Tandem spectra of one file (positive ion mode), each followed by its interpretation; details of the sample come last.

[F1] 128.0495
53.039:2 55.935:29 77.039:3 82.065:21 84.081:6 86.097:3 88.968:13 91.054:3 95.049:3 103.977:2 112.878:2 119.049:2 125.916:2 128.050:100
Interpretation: The ion is C9H6N+. This ion alone may not settle the call. RT 2.3 min.

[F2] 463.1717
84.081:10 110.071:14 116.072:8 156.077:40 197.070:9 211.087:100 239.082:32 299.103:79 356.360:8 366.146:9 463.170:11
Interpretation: Likely metal adduct ion. (p = 0.65). RT 2.3 min.

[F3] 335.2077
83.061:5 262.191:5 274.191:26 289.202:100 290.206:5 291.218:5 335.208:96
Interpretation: Losses from the precursor: CH2O2 to 289.202. Tentative formulas, best first: C17H27N4O3+, score 0.87. Top candidate: [M+H]+ of C17H26N4O3. Under C17H27N4O3+: fragments: 291.218 C16H27N4O+, 289.202 C16H25N4O+, 274.191 C16H24N3O+, 262.191 C15H24N3O+, 83.061 C4H7N2+. RT 2.3 min.

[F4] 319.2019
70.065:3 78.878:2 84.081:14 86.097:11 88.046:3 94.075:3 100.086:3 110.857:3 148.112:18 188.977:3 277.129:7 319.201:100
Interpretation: Tentative composition C18H27N2O3+. This scan alone may not settle the call. (p = 0.68). RT 2.3 min.
Fragment ions: 70.065 C4H8N+ | 84.081 C5H10N+ | 86.097 C5H12N+ | 148.112 C10H14N+ loss of C8H13NO3 | 319.201 C18H27N2O3+ (precursor)

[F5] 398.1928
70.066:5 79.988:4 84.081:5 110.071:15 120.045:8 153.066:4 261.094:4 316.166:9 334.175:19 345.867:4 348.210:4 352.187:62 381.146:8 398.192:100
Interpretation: Losses from the precursor: CH2O2 to 352.187. Small ions: 153.066 C7H9N2O2+, 110.071 C5H8N3+, 84.081 C5H10N+, 70.066 C4H8N+. Tentative formulas, best first: C19H32N3O2S2+, score 0.40; C18H28N3O7+, score 0.19; C19H24N7O3+, score 0.14. RT 2.2 min.

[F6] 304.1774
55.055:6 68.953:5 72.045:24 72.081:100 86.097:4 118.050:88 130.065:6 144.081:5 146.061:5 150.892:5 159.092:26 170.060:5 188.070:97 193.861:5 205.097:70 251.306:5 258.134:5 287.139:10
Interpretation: Small ions: 159.092 C10H11N2+, 144.081 C10H10N+, 130.065 C9H8N+, 118.050 C4H8NO3+, 72.081 C4H10N+, 72.045 C3H6NO+, 55.055 C4H7+. RT 2.3 min.

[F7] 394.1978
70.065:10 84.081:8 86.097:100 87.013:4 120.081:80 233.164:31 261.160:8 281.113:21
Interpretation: [M+H]+ of C19H27N3O6; a weak lead is Ile-Phe-Asp, CCC(C)C(N)C(=O)NC(Cc1ccccc1)C(=O)NC(CC(=O)O)C(=O)O or something close to it. Likely class: Carboxylic acids and derivatives. (p = 0.52). RT 2.2 min.
Fragment ions: 70.065 C4H8N+ | 84.081 C5H10N+ | 86.097 C5H12N+ | 120.081 C8H10N+ | 233.164 C14H21N2O+ loss of C5H7NO5 | 261.160 C15H21N2O2+ loss of C4H7NO4 | 281.113 C13H17N2O5+ loss of C6H11NO
Ranked candidates for C19H27N3O6 [M+H]+: 0.52 Ile-Phe-Asp, CCC(C)C(N)C(=O)NC(Cc1ccccc1)C(=O)NC(CC(=O)O)C(=O)O | 0.09 Leu-Phe-Asp, CC(C)CC(N)C(=O)NC(Cc1ccccc1)C(=O)NC(CC(=O)O)C(=O)O | 0.39 other

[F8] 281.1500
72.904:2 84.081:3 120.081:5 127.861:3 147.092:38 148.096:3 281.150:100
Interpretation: Tentative composition C14H21N2O4+. (p = 0.55). RT 2.2 min.
Fragment ions: 84.081 C5H10N+ loss of C9H11NO4 | 120.081 C8H10N+ loss of C6H11NO4 | 147.092 C9H11N2+ loss of C5H10O4 | 281.150 C14H21N2O4+ (precursor)
Ranked candidates for C14H20N2O4 [M+H]+: 0.19 Cc1cc2ncn(CC(O)C(O)C(O)CO)c2cc1C (in silico) | 0.81 other

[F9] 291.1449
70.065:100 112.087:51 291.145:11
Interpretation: Tentative composition C14H19N4O3+. This scan alone may not settle the call. (p = 0.70). RT 2.4 min.
Fragment ions: 70.065 C4H8N+ | 112.087 C5H10N3+ loss of C9H9NO3 | 291.145 C14H19N4O3+ (precursor)

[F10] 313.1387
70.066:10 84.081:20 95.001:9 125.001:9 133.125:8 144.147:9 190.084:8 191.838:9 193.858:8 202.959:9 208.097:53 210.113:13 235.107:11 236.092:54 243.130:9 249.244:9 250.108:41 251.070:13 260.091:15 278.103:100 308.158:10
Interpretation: Tentative composition C14H21N2O6+. (p = 0.83). RT 2.4 min.
Fragment ions: 70.066 C4H8N+ | 84.081 C5H10N+ | 208.097 C11H14NO3+ loss of C3H7NO3 | 210.113 C11H16NO3+ loss of C3H5NO3 | 235.107 C12H15N2O3+ loss of C2H6O3 | 236.092 C12H14NO4+ loss of C2H7NO2 | 250.108 C13H16NO4+ loss of CH5NO2 | 260.091 C14H14NO4+ loss of 2 H2O + NH3 | 278.103 C14H16NO5+ loss of H2O + NH3

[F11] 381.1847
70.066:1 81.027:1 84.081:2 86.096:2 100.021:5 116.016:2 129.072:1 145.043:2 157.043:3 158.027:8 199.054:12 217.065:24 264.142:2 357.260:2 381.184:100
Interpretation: Small ions: 86.096 C5H12N+, 84.081 C5H10N+, 70.066 C4H8N+. Tentative formulas, best first: C19H29N2O4S+, score 0.19. RT 2.3 min.

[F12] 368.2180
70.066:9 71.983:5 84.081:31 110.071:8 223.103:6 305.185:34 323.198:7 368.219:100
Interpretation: Tentative composition C18H30N3O5+. This ion alone may not settle the call. (p = 0.56). RT 2.3 min.
Fragment ions: 70.066 C4H8N+ | 84.081 C5H10N+ | 110.071 C5H8N3+ | 305.185 C17H25N2O3+ loss of CH5NO2 | 368.219 C18H30N3O5+ (precursor)

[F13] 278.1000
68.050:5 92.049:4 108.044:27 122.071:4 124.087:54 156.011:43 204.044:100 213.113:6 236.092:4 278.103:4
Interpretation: Small ions: 124.087 C6H10N3+, 108.044 C6H6NO+. RT 2.4 min.

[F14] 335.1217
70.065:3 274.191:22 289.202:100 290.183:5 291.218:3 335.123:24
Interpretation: Tentative composition C14H20N2NaO6+. This ion alone may not settle the call. RT 2.3 min.

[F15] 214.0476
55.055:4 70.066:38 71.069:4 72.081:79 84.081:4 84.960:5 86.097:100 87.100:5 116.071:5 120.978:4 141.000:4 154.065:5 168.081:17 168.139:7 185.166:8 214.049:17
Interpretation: Tentative composition C10H9NNaO3+. This spectrum alone may not be enough to confirm it. Some main peaks are unassigned, so the spectrum may be mixed. RT 2.3 min.

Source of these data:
Organism or sample type: Mus musculus
Acquired on: Q Exactive
Study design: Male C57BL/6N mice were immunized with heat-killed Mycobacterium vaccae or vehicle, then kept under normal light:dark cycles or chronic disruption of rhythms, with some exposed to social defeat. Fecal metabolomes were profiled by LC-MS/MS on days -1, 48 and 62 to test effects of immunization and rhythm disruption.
Sample: treatment: heat-killed Mycobacterium vaccae immunization (vs vehicle); material: feces; setting: chronic disruption of rhythms; time: day 48; method: C18 reverse phase, positive mode, Q Exactive; strain: C57BL/6N; latitude and longitude as deposited: 40.10 N, 107.25 W; social defeat: SD
Data set: ONR Primary - Stool
